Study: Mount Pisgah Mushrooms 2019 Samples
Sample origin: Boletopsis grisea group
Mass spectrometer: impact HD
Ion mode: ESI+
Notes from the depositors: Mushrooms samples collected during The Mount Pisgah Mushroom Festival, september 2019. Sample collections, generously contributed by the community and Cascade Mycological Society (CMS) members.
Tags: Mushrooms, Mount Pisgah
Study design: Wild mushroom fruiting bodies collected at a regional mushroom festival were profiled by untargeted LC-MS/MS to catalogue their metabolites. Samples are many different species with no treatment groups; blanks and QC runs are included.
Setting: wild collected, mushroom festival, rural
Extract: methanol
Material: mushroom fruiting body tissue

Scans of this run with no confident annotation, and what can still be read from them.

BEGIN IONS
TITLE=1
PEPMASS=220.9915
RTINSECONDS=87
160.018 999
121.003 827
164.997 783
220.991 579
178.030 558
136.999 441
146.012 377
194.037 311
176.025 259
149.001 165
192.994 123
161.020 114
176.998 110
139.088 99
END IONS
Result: Likely metal adduct ion. (p = 0.52)

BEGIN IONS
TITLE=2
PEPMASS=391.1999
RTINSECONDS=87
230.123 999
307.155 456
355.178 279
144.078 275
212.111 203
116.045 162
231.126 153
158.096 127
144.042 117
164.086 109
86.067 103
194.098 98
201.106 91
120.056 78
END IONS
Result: Precursor loses 2 H2O to 355.178. Small ions: 158.096 C11H12N+.

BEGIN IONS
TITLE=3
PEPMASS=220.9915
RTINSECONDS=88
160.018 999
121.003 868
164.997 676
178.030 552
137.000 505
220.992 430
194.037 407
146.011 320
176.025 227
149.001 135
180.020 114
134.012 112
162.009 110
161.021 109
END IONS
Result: Likely metal adduct ion. (p = 0.52)

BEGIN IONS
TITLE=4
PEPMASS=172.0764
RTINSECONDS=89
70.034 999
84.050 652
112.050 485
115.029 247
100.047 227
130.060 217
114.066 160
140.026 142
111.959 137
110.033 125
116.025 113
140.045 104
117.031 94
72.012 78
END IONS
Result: No confident match or formula.

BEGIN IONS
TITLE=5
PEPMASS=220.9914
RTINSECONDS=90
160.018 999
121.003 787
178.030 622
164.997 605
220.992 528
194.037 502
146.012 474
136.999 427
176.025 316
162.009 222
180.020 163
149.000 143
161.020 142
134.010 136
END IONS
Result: Likely metal adduct ion. (p = 0.52)

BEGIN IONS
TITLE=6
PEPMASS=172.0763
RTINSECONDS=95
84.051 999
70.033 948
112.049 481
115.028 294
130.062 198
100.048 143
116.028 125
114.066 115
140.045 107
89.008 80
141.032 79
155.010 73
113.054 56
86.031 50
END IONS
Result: No confident match or formula.

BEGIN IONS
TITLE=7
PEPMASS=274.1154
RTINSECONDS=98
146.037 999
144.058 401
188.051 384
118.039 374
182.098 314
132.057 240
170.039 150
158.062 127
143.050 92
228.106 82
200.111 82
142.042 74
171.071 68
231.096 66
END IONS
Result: Small ions: 118.039 C6H4N3+.

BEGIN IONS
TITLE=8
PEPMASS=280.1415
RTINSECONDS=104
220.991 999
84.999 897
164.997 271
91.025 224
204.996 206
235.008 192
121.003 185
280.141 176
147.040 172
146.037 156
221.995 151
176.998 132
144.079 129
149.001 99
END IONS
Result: Unassigned.
